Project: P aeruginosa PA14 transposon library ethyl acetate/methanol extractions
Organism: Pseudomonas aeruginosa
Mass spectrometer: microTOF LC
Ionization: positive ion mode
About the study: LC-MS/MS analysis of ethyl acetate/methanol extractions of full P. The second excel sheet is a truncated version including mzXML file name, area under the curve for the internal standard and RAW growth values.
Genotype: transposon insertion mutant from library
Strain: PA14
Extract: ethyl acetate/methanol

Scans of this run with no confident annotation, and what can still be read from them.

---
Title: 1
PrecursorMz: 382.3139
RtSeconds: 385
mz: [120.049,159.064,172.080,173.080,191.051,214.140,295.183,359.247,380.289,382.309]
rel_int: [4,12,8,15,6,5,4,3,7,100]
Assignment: Tentative composition C26H40NO+. A better scan would help confirm this.

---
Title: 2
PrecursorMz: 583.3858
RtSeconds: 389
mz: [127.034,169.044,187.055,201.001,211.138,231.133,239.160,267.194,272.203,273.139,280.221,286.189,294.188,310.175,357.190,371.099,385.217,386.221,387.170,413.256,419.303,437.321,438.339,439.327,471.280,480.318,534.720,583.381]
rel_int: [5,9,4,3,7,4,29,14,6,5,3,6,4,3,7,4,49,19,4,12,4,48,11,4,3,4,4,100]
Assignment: C30H56NaO9+; most likely C30H56O9 as [M+Na]+. No structure assigned. A better scan would help confirm this.
Possible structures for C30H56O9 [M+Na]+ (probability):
CCCCCCCCCC(CC(=O)O)OC(=O)CC(CCCCCCCCC)OC1OC(C)C(O)C(O)C1O, p=40%
none of these, p=60%
Peak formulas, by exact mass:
m/z 239.160 C12H24NaO3+
m/z 419.303 C22H43O7+
m/z 437.321 C24H46NaO5+
m/z 583.381 C30H56NaO9+ precursor

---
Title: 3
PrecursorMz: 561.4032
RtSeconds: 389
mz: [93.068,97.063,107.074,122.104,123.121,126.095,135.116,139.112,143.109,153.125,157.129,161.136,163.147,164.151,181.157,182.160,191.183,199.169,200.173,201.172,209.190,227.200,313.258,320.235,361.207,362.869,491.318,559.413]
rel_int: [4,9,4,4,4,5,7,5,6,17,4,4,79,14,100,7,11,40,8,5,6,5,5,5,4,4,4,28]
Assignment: C30H57O9+; most likely C30H56O9 as [M+H]+. No structure assigned. Another ion of the same compound would help confirm this.
Peak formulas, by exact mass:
m/z 93.068 C7H9+
m/z 97.063 C6H9O+
m/z 135.116 C10H15+
m/z 139.112 C9H15O+
m/z 163.147 C12H19+
m/z 181.157 C12H21O+
m/z 199.169 C12H23O2+
m/z 209.190 C14H25O+
m/z 227.200 C14H27O2+

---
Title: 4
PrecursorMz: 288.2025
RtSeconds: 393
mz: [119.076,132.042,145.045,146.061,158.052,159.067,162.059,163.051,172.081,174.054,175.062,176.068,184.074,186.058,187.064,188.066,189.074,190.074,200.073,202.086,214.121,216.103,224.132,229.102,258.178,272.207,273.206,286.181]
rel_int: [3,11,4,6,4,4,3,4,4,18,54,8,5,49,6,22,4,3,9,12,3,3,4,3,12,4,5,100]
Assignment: Likely calcium adduct ion: CaC17H30N+.

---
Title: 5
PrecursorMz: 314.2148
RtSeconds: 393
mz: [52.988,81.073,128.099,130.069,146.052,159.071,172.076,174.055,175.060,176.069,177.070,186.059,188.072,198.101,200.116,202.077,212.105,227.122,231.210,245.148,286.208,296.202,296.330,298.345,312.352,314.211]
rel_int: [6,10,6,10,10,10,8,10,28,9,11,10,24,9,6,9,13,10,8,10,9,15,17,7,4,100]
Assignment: Tentative composition C20H28NO2+. A better scan would help confirm this.

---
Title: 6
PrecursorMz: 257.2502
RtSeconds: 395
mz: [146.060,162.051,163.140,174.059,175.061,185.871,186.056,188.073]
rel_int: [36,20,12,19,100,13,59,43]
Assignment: Tentative composition C16H33O2+. A better scan would help confirm this. Some main peaks are unassigned, so the spectrum may be mixed.

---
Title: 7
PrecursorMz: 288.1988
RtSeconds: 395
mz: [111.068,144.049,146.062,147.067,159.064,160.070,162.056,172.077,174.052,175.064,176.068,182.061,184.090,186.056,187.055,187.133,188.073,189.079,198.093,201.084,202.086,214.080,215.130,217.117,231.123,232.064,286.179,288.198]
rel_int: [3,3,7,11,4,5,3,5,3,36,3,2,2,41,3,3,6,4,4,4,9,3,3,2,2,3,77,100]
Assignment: Likely calcium adduct ion: CaC17H30N+.

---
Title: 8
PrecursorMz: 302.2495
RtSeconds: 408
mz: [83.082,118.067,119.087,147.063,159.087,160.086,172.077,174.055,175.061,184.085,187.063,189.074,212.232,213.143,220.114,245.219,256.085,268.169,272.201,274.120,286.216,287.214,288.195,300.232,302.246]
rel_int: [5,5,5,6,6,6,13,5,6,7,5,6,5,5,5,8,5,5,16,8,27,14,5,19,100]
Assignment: Tentative composition C20H32NO+. A better scan would help confirm this.

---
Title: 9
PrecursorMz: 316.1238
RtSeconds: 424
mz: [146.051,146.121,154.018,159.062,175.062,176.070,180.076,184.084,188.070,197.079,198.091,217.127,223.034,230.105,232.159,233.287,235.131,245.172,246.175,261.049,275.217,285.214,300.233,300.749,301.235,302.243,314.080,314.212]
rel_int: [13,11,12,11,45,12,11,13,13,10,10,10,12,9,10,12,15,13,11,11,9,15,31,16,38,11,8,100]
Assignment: Tentative composition C17H19ClN3O+. A better scan would help confirm this.

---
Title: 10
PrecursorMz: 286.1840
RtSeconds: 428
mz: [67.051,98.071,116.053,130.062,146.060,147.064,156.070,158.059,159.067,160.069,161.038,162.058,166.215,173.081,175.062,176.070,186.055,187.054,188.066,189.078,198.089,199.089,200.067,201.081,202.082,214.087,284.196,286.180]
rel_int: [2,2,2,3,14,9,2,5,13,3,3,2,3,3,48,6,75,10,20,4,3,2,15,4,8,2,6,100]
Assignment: Likely calcium adduct ion: CaC15H29NNa+.

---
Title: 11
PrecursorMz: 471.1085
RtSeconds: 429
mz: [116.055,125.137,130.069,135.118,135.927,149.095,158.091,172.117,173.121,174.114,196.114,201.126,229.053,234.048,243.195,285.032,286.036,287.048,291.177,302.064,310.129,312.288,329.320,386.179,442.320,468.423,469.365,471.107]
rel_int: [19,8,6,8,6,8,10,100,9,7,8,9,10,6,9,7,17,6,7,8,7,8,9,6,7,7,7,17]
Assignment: Ion formula C26H16N4NaO4+; adduct and structure open. Another ion of the same compound would help confirm this.

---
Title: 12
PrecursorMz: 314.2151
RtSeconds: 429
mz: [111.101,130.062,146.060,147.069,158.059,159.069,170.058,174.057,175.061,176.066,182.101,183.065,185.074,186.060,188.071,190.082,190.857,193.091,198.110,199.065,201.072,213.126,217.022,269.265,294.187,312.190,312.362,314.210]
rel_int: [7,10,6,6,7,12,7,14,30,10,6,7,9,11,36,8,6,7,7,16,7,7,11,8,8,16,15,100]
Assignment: Tentative composition C20H28NO2+. A better scan would help confirm this.

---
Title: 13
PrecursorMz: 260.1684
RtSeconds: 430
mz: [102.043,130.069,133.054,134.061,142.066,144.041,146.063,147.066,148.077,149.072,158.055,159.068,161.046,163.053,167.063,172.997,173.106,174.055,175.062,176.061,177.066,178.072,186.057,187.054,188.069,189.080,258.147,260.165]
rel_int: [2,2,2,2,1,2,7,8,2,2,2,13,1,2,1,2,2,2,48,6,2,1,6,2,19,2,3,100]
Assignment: Likely calcium adduct ion: CaC15H26N+. A better scan would help confirm this.

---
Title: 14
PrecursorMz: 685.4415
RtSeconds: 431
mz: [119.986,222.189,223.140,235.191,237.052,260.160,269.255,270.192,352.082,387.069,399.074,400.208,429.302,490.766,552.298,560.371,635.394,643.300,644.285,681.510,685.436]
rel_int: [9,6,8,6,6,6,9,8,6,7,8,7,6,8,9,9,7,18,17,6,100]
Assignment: Tentative composition C42H63NaO4P+. Another ion of the same compound would help confirm this.

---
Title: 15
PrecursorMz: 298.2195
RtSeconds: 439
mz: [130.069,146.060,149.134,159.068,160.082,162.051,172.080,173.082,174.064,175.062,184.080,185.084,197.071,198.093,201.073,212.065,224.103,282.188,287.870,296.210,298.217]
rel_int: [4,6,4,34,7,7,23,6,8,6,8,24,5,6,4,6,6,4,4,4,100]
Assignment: Tentative composition C20H28NO+.

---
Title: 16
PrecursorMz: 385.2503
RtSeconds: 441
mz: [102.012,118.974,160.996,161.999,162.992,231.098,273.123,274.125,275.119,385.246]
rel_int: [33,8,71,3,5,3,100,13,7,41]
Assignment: C19H37N4S2+; most likely C19H36N4S2 as [M+H]+. No structure assigned.
Possible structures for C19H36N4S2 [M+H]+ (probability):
6-(dioctylamino)-1H-1,3,5-triazine-2,4-dithione, CCCCCCCCN(CCCCCCCC)c1nc(=S)[nH]c(=S)[nH]1, p=10%
6-[bis(2-ethylhexyl)amino]-1H-1,3,5-triazine-2,4-dithione, CCCCC(CC)CN(CC(CC)CCCC)c1nc(=S)[nH]c(=S)[nH]1, p=6%
none of these, p=84%
Peak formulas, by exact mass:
m/z 118.974 C2H3N2S2+
m/z 273.123 C11H21N4S2+
m/z 385.246 C19H37N4S2+ precursor

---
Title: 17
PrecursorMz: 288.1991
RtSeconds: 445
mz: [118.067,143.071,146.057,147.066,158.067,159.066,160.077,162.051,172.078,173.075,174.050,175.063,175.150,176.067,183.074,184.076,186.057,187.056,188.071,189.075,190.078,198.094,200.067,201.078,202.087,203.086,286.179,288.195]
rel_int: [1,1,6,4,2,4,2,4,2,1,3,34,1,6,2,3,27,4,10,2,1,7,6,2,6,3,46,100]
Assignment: Likely calcium adduct ion: CaC17H30N+.

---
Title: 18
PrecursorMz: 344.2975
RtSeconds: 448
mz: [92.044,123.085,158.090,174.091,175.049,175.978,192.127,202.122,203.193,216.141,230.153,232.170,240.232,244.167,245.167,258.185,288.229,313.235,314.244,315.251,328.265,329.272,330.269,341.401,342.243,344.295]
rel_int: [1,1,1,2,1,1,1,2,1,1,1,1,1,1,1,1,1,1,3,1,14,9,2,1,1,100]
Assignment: Tentative composition C23H38NO+.
Peak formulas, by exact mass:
m/z 174.091 C11H12NO+
m/z 202.122 C13H16NO+
m/z 216.141 C14H18NO+
m/z 230.153 C15H20NO+
m/z 232.170 C15H22NO+
m/z 240.232 C15H30NO+
m/z 244.167 C16H22NO+
m/z 258.185 C17H24NO+ loss of C6H14
m/z 288.229 C19H30NO+ loss of C4H8
m/z 314.244 C21H32NO+ loss of C2H6
m/z 328.265 C22H34NO+ loss of CH4
m/z 344.295 C23H38NO+ precursor

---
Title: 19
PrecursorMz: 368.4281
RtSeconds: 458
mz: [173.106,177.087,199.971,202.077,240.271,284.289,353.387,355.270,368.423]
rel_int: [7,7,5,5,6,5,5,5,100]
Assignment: Tentative composition C25H54N+. A better scan would help confirm this.
